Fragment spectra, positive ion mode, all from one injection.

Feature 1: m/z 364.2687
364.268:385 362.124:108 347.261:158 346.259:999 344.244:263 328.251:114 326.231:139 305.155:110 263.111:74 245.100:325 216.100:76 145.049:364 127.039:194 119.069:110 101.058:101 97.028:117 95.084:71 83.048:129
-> Best ion formula, uncertain: C18H38NO6+. A better scan would help confirm this. Eluted at 1.7 min.

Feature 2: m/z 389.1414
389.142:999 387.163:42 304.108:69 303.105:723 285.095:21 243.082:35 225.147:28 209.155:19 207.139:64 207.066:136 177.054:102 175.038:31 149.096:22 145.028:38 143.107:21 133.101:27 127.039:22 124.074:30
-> Ion C15H26NaO10+, likely [M+Na]+ of C15H26O10; structure open. Estimated probability 0.78. Eluted at 1.7 min.
Annotated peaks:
- m/z 389.142 precursor
- m/z 243.082 C9H16NaO6+
- m/z 177.054 C10H9O3+
- m/z 175.038 C10H7O3+
- m/z 145.028 C9H5O2+

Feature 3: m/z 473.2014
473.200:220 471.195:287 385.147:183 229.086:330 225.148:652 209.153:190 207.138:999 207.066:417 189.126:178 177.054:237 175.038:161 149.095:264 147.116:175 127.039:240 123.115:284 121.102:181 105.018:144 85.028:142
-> Ion C22H33O11+, likely [M+H]+ of C22H32O11; structure open. Estimated probability 0.89. Eluted at 2.0 min.
Annotated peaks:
- m/z 385.147 C18H25O9+ (loss of C4H8O2)
- m/z 229.086 C14H13O3+
- m/z 225.148 C13H21O3+
- m/z 209.153 C13H21O2+
- m/z 207.138 C13H19O2+
- m/z 189.126 C13H17O+
- m/z 177.054 C10H9O3+
- m/z 175.038 C10H7O3+
- m/z 149.095 C10H13O+
- m/z 147.116 C11H15+
- m/z 127.039 C6H7O3+
- m/z 121.102 C9H13+
- m/z 105.018 C3H5O4+
- m/z 85.028 C4H5O2+

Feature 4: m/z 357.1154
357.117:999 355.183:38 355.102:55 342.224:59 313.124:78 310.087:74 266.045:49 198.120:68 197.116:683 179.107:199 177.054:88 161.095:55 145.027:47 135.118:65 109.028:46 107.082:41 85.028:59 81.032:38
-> Precursor loses CO2 to 313.124. Small ions: 109.028 C6H5O2+, 85.028 C4H5O2+. Eluted at 1.8 min.

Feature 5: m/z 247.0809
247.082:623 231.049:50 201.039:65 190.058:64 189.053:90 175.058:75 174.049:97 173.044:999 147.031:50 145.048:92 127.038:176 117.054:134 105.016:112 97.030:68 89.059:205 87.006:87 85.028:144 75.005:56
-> Precursor loses C6H10O5 to 85.028. Formula candidates: C10H15O7+ 0.90. The first would be C10H14O7 as [M+H]+. Under C10H15O7+: fragments: 231.049 C9H11O7+, 201.039 C8H9O6+, 175.058 C7H11O5+, 173.044 C7H9O5+, 127.038 C6H7O3+, 117.054 C5H9O3+, 89.059 C4H9O2+, 85.028 C4H5O2+. Eluted at 1.9 min.

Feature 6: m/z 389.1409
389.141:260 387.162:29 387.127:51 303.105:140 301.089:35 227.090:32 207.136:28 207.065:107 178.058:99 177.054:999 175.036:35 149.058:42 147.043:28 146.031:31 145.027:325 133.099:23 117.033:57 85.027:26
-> Best ion formula, uncertain: C15H26NaO10+. Estimated probability 0.51. Eluted at 1.6 min.
Annotated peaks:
- m/z 389.141 precursor
- m/z 207.065 C11H11O4+
- m/z 177.054 C10H9O3+
- m/z 145.027 C9H5O2+
- m/z 117.033 C8H5O+

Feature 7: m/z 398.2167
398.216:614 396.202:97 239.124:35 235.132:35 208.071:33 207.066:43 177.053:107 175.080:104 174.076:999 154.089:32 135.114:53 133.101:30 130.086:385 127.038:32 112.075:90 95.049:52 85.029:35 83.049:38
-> Best ion formula, uncertain: C20H32NO7+. A better scan would help confirm this. Estimated probability 0.80. Eluted at 1.9 min.
Annotated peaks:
- m/z 398.216 precursor
- m/z 174.076 C7H12NO4+
- m/z 130.086 C6H12NO2+
- m/z 112.075 C6H10NO+
- m/z 95.049 C6H7O+

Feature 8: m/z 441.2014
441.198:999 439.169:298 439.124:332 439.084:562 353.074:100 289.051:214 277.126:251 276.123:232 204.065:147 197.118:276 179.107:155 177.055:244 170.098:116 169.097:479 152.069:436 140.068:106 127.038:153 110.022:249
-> Best ion formula, uncertain: C24H29N2O6+. A better scan would help confirm this. Eluted at 2.1 min.

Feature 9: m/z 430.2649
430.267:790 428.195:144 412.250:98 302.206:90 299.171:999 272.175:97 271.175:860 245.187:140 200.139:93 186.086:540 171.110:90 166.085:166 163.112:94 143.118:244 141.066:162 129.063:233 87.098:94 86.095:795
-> Small ions: 143.118 C7H15N2O+, 86.095 C5H12N+. Commonly read as 86.095 (leucine or isoleucine immonium), though other structures fit. Formula candidates: C19H36N5O6+ 0.26. Eluted at 2.1 min.

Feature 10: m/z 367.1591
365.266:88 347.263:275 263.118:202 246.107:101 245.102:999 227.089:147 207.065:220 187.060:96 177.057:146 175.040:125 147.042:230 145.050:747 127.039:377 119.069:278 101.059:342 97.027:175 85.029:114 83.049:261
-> Best ion formula, uncertain: C15H27O10+. A better scan would help confirm this. Estimated probability 0.79. Eluted at 1.7 min.
Annotated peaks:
- m/z 245.102 C11H17O6+
- m/z 187.060 C8H11O5+
- m/z 145.050 C6H9O4+
- m/z 127.039 C6H7O3+
- m/z 101.059 C5H9O2+
- m/z 85.029 C4H5O2+
- m/z 83.049 C5H7O+

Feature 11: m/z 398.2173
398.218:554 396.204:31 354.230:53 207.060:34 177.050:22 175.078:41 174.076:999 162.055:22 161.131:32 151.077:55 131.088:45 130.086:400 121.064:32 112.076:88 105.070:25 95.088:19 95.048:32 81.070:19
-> Best ion formula, uncertain: C20H32NO7+. A better scan would help confirm this. Estimated probability 0.80. Eluted at 1.8 min.
Annotated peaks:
- m/z 398.218 precursor
- m/z 174.076 C7H12NO4+
- m/z 130.086 C6H12NO2+
- m/z 112.076 C6H10NO+

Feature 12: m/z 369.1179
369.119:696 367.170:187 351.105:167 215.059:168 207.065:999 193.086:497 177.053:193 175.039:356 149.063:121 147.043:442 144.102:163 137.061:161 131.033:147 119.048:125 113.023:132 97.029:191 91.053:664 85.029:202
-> Ion C17H21O9+, likely [M+H]+ of C17H20O9; structure open. A better scan would help confirm this. Estimated probability 0.78. Eluted at 2.0 min.
Annotated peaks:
- m/z 369.119 precursor
- m/z 351.105 C17H19O8+ (loss of H2O)
- m/z 207.065 C11H11O4+
- m/z 147.043 C9H7O2+
- m/z 131.033 C5H7O4+
- m/z 119.048 C8H7O+
- m/z 113.023 C5H5O3+
- m/z 91.053 C7H7+
- m/z 85.029 C4H5O2+

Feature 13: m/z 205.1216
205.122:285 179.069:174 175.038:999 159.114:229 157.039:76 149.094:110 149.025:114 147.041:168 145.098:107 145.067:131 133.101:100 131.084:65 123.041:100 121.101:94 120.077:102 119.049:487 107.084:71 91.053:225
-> Ion formula C13H17O2+; adduct and structure open. Much of the strong signal is not assigned to this ion. Eluted at 1.9 min.

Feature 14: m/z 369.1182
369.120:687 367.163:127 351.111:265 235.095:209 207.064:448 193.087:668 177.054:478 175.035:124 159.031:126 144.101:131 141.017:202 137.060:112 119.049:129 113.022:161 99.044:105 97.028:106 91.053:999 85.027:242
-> Precursor loses C6H10O5 to 207.064. Formula candidates: C18H17N4O5+ 0.57. The first would be C18H16N4O5 as [M+H]+. Under C18H17N4O5+: assigned ions: 207.064 C11H11O4+, 177.054 C10H9O3+, 175.035 C5H7N2O5+, 141.017 C6H5O4+, 137.060 C8H9O2+, 119.049 C8H7O+, 113.022 C5H5O3+, 99.044 C5H7O2+, 97.028 C5H5O2+, 91.053 C7H7+, 85.027 C4H5O2+. Eluted at 2.0 min.

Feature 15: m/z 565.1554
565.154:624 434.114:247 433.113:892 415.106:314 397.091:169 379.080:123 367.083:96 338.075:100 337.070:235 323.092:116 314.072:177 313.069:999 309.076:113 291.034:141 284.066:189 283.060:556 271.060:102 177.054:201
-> Tentatively O=c1cc(-c2ccc(O)cc2)oc2c(C3OC(CO)C(O)C(O)C3OC3OC(CO)C(O)C3O)c(O)cc(O)c12 or a related isomer (C26H28O14, [M+H]+). Class: Flavonoids. Estimated probability 0.52. Eluted at 1.7 min.
Annotated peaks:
- m/z 565.154 precursor
- m/z 433.113 C21H21O10+
- m/z 415.106 C14H23O14+
- m/z 397.091 C21H17O8+
- m/z 337.070 C19H13O6+
- m/z 313.069 C17H13O6+
- m/z 309.076 C18H13O5+
- m/z 291.034 C10H11O10+
- m/z 283.060 C16H11O5+
- m/z 271.060 C15H11O5+
- m/z 177.054 C10H9O3+
Chance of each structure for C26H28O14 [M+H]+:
- Isovitexin 2''-O-arabinoside, O=c1cc(-c2ccc(O)cc2)oc2cc(O)c(C3OC(CO)C(O)C(O)C3OC3OCC(O)C(O)C3O)c(O)c12 10%
- O=c1cc(-c2ccc(O)cc2)oc2c(C3OC(CO)C(O)C(O)C3OC3OCC(O)C(O)C3O)c(O)cc(O)c12 6%
- O=c1cc(-c2ccc(O)cc2)oc2c(C3OC(CO)C(O)C(O)C3OC3OC(CO)C(O)C3O)c(O)cc(O)c12 4%
- something else 80%

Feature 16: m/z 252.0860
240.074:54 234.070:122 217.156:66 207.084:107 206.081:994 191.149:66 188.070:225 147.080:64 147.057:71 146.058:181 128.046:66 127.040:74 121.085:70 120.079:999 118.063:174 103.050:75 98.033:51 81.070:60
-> Tentatively n-carboxyacetyl-d-phenylalanine, O=C(O)CC(=O)NC(Cc1ccccc1)C(=O)O (C12H13NO5, [M+H]+). A better scan would help confirm this. Estimated probability 0.63. Eluted at 2.0 min.
Annotated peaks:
- m/z 206.081 C11H12NO3+ (loss of CH2O2)
- m/z 188.070 C11H10NO2+ (loss of CH2O2 + H2O)
- m/z 147.080 C10H11O+
- m/z 120.079 C8H10N+
- m/z 81.070 C6H9+
Chance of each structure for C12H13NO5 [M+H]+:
- n-carboxyacetyl-d-phenylalanine, O=C(O)CC(=O)NC(Cc1ccccc1)C(=O)O 63%
- something else 37%

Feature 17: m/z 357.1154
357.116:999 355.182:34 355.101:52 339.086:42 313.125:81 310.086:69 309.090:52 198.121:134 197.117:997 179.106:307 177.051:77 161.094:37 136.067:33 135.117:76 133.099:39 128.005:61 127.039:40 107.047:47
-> Ion C14H22NaO9+, likely [M+Na]+ of C14H22O9; structure open. A better scan would help confirm this. Estimated probability 0.80. Eluted at 1.8 min.
Annotated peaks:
- m/z 357.116 precursor
- m/z 313.125 C13H22NaO7+ (loss of CO2)
- m/z 197.117 C11H17O3+
- m/z 179.106 C11H15O2+
- m/z 177.051 C8H10NaO3+
- m/z 127.039 C6H7O3+

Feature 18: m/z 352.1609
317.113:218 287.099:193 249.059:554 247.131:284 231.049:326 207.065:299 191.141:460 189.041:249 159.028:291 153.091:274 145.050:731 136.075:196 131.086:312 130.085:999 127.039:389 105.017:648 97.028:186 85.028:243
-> Ion formula C14H26NO9+; adduct and structure open. A better scan would help confirm this. Estimated probability 0.96. Eluted at 2.0 min.
Annotated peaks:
- m/z 287.099 C12H17NO7+•
- m/z 249.059 C9H13O8+
- m/z 207.065 C11H11O4+
- m/z 189.041 C10H7NO3+•
- m/z 159.028 C6H7O5+
- m/z 153.091 C9H13O2+
- m/z 127.039 C6H7O3+
- m/z 105.017 C3H5O4+
- m/z 97.028 C5H5O2+
- m/z 85.028 C4H5O2+

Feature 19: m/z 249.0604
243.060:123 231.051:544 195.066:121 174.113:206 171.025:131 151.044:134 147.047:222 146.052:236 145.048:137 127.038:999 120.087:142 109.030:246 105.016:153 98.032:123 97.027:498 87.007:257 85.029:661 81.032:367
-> Best ion formula, uncertain: C9H13O8+. Eluted at 2.0 min.

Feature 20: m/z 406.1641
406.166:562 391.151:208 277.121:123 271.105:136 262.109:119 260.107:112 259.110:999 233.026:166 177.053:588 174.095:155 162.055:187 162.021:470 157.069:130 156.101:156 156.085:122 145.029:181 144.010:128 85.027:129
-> Precursor loses C5H7NO3 to 277.121, C6H10O4 to 260.107. Formula candidates: C16H28N3O7S+ 0.08. Eluted at 1.6 min.

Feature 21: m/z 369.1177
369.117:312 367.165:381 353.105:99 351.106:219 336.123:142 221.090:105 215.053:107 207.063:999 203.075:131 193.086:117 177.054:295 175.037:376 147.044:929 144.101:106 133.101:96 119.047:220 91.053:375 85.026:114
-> Ion C17H21O9+, likely [M+H]+ of C17H20O9; structure open. A better scan would help confirm this. Estimated probability 0.78. Eluted at 1.9 min.
Annotated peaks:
- m/z 369.117 precursor
- m/z 351.106 C17H19O8+ (loss of H2O)
- m/z 215.053 C9H11O6+
- m/z 193.086 C11H13O3+
- m/z 177.054 C10H9O3+
- m/z 175.037 C10H7O3+
- m/z 147.044 C9H7O2+
- m/z 133.101 C10H13+
- m/z 91.053 C7H7+

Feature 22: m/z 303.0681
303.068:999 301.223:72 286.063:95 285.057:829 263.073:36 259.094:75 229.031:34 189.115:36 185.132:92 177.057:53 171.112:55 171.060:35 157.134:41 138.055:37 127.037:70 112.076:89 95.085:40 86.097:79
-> Precursor loses H2O to 285.057. Eluted at 1.6 min.

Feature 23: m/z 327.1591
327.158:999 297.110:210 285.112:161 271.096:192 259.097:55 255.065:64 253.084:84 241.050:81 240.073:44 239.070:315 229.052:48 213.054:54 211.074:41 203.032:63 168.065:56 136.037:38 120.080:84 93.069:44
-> Precursor loses C3H6 to 285.112, C4H8 to 271.096. Small ions: 120.080 C8H10N+, 93.069 C7H9+. Commonly read as 120.080 (phenylalanine immonium), though other structures fit. Eluted at 2.1 min.

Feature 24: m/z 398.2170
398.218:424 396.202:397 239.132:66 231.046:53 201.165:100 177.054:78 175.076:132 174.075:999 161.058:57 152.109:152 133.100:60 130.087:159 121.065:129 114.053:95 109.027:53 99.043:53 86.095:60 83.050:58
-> Best ion formula, uncertain: C20H32NO7+. Estimated probability 0.81. Eluted at 1.9 min.
Annotated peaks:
- m/z 398.218 precursor
- m/z 177.054 C10H9O3+
- m/z 174.075 C7H12NO4+
- m/z 161.058 C10H9O2+
- m/z 130.087 C6H12NO2+
- m/z 121.065 C8H9O+
- m/z 114.053 C5H8NO2+
- m/z 99.043 C5H7O2+
- m/z 86.095 C5H12N+
- m/z 83.050 C5H7O+

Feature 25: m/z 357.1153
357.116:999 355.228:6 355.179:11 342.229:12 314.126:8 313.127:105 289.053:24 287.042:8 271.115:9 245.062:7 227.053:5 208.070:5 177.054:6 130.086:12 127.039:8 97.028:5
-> Best ion formula, uncertain: C14H22NaO9+. A better scan would help confirm this. Eluted at 2.0 min.

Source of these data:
Organism or sample type: Citrus sinensis
Mass spectrometer: maXis 4G
Preparation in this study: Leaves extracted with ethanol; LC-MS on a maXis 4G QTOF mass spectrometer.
Method: maXis 4G LC-MS
Material: leaf
Extract: ethanol
Data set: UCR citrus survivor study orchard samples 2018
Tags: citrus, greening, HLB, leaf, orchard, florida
